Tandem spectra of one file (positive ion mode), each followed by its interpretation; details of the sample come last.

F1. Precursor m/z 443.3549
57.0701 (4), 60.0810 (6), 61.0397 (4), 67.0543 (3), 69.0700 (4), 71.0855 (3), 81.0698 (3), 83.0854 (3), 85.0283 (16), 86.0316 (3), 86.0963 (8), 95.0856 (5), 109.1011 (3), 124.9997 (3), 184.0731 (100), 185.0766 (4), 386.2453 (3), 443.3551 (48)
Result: Fragments with one fitting formula: 86.0963 C5H12N+, 85.0283 C4H5O2+, 60.0810 C3H10N+. No confident formula. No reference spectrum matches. Retention 818 s.

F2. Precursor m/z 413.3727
71.0855 (1), 81.0698 (1), 84.0807 (46, C5H10N+), 86.0964 (2), 92.0805 (2), 109.1013 (2), 130.0862 (100, C6H12NO2+), 184.0732 (19), 185.0760 (1), 284.2957 (3), 322.3103 (2), 349.1477 (1), 349.3573 (2), 350.3410 (23, C23H44NO+ loss of CH5NO2), 352.3591 (1), 395.3633 (5, C24H47N2O2+ loss of H2O), 396.3479 (7, C24H46NO3+ loss of NH3), 413.3745 (100, precursor)
Result: Tentatively Lys-C18:0, CCCCCCCCCCCCCCCCCC(=O)NC(CCCCN)C(=O)O or a related isomer (C24H48N2O3, [M+H]+). Likely class: Carboxylic acids and derivatives. Estimated probability 0.58. Retention 815 s.
Ranked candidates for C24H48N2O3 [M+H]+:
Lys-C18:0, CCCCCCCCCCCCCCCCCC(=O)NC(CCCCN)C(=O)O (0.29)
2-amino-6-(octadecanoylamino)hexanoic acid, CCCCCCCCCCCCCCCCCC(=O)NCCCCC(N)C(=O)O (0.07)
other (0.64)

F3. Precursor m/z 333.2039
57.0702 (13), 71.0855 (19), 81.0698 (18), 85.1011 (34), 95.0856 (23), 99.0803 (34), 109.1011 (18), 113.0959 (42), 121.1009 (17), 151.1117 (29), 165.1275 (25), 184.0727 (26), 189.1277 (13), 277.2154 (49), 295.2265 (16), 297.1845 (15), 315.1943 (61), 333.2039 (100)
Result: Mass differences fit H2O to 315.1943. Fragments with one fitting formula: 165.1275 C11H17O+, 151.1117 C10H15O+, 121.1009 C9H13+, 113.0959 C7H13O+, 109.1011 C8H13+, 99.0803 C6H11O+, 95.0856 C7H11+, 85.1011 C6H13+, 81.0698 C6H9+, 71.0855 C5H11+, 57.0702 C4H9+. No confident formula. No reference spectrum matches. Retention 820 s.

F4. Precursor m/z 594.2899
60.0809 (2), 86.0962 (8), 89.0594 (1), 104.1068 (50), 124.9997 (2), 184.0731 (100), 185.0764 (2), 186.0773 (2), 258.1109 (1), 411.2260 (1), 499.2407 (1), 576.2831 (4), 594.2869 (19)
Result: Fragments with one fitting formula: 104.1068 C5H14NO+, 86.0962 C5H12N+. No confident formula. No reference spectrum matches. Retention 817 s.

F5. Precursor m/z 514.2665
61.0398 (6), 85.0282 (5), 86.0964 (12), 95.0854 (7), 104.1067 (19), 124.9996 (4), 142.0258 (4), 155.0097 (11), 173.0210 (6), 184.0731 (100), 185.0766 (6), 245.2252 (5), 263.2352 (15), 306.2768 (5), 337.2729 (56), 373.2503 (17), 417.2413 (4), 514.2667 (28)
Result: Fragments with one fitting formula: 104.1067 C5H14NO+, 95.0854 C7H11+, 86.0964 C5H12N+, 85.0282 C4H5O2+. No confident formula. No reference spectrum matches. Retention 815 s.

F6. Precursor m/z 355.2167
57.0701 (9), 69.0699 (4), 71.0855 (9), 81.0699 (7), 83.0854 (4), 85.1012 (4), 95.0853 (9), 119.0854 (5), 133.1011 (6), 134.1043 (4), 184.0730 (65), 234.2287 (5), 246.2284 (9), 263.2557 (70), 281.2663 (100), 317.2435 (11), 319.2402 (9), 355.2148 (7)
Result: Fragments with one fitting formula: 133.1011 C10H13+, 95.0853 C7H11+, 81.0699 C6H9+, 71.0855 C5H11+, 57.0701 C4H9+. No confident formula. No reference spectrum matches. Retention 821 s.

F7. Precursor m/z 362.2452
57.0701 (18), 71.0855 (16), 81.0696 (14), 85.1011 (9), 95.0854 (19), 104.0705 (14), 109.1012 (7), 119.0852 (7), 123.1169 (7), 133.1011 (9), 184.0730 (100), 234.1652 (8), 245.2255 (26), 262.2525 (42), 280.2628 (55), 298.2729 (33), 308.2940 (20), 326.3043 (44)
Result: Fragments with one fitting formula: 133.1011 C10H13+, 123.1169 C9H15+, 119.0852 C9H11+, 109.1012 C8H13+, 104.0705 C4H10NO2+, 95.0854 C7H11+, 85.1011 C6H13+, 81.0696 C6H9+, 71.0855 C5H11+, 57.0701 C4H9+. No confident formula. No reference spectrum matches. Retention 816 s.

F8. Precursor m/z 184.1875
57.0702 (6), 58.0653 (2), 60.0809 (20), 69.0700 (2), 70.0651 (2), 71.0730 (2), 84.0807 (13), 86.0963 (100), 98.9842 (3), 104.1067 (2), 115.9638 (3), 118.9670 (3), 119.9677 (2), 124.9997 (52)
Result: No confident formula. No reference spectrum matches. Retention 816 s.

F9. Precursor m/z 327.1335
81.0699 (3), 91.0539 (12, C7H7+), 109.0645 (3), 120.0806 (37, C8H10N+), 134.0599 (7, C8H8NO+ loss of C10H11NO3), 146.0603 (4), 166.0856 (3), 180.0651 (6, C9H10NO3+ loss of C9H9NO), 184.0728 (3), 220.1124 (4), 248.1068 (4), 253.1331 (4), 273.1838 (3), 281.0953 (3), 281.1277 (100, C17H17N2O2+ loss of CH2O2), 281.1599 (2), 291.1957 (3), 309.2978 (3)
Result: Tentatively (2-(hydroxyimino)-3-phenylpropanoyl)-phenylalanine, O=C(NC(Cc1ccccc1)C(=O)O)C(Cc1ccccc1)=NO (C18H18N2O4, [M+H]+). Likely class: Carboxylic acids and derivatives. Estimated probability 0.65. Retention 815 s.
Ranked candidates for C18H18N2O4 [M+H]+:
(2-(hydroxyimino)-3-phenylpropanoyl)-phenylalanine, O=C(NC(Cc1ccccc1)C(=O)O)C(Cc1ccccc1)=NO (0.65)
other (0.35)

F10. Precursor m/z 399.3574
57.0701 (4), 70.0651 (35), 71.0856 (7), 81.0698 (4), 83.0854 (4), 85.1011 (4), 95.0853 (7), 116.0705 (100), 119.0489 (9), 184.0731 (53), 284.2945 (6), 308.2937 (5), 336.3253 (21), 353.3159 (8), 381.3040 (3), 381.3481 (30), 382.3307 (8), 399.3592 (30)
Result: Mass differences fit H2O to 381.3481. Fragments with one fitting formula: 116.0705 C5H10NO2+, 95.0853 C7H11+, 71.0856 C5H11+, 70.0651 C4H8N+. No confident formula. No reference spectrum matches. Retention 817 s.

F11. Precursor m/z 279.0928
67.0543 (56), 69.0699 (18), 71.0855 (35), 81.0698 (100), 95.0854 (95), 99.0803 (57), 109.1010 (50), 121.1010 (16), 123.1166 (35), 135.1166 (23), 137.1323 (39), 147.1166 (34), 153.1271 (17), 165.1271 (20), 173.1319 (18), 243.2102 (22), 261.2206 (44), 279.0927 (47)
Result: Ion formula C18H16OP+; adduct and structure open. Retention 821 s.

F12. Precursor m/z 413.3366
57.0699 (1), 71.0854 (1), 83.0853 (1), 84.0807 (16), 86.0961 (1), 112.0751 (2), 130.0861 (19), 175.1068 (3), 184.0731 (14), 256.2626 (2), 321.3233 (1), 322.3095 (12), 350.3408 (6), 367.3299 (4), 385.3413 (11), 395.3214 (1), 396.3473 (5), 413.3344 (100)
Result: Mass differences fit CO to 385.3413. Fragments with one fitting formula: 130.0861 C6H12NO2+, 86.0961 C5H12N+, 84.0807 C5H10N+, 83.0853 C6H11+, 71.0854 C5H11+, 57.0699 C4H9+. No confident formula. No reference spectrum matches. Retention 818 s.

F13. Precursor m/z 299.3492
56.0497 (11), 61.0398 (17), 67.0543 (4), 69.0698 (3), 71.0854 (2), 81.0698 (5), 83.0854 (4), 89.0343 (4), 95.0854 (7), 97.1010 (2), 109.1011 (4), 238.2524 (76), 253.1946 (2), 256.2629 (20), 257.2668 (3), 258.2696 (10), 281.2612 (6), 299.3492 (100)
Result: Fragments with one fitting formula: 95.0854 C7H11+, 83.0854 C6H11+, 81.0698 C6H9+, 56.0497 C3H6N+. No confident formula. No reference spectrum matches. Retention 822 s.

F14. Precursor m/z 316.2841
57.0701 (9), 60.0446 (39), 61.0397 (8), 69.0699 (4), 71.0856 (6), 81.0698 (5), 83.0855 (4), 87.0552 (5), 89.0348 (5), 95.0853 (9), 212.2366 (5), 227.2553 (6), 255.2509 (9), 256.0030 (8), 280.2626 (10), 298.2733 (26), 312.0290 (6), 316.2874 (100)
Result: Mass differences fit H2O to 298.2733, 2 H2O to 280.2626. Formula candidates: C18H38NO3+ (score 0.88, explains 64%). If right, neutral C18H37NO3, [M+H]+. Assuming C18H38NO3+: assigned ions: 298.2733 C18H36NO2+, 280.2626 C18H34NO+, 212.2366 C14H30N+, 95.0853 C7H11+, 83.0855 C6H11+, 81.0698 C6H9+, 71.0856 C5H11+, 69.0699 C5H9+, 60.0446 C2H6NO+, 57.0701 C4H9+. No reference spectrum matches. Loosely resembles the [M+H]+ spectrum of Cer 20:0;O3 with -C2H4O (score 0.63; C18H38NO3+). Retention 814 s.

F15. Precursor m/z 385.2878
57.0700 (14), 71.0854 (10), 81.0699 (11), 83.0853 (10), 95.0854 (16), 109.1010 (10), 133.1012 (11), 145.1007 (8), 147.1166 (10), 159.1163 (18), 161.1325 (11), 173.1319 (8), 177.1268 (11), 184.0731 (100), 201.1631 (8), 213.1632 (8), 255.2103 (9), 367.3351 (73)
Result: Fragments with one fitting formula: 173.1319 C13H17+, 161.1325 C12H17+, 159.1163 C12H15+, 147.1166 C11H15+, 145.1007 C11H13+, 133.1012 C10H13+, 109.1010 C8H13+, 95.0854 C7H11+, 83.0853 C6H11+, 81.0699 C6H9+, 71.0854 C5H11+, 57.0700 C4H9+. No confident formula. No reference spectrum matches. Retention 823 s.

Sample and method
Sample origin: Homo sapiens
Material: serum
Method: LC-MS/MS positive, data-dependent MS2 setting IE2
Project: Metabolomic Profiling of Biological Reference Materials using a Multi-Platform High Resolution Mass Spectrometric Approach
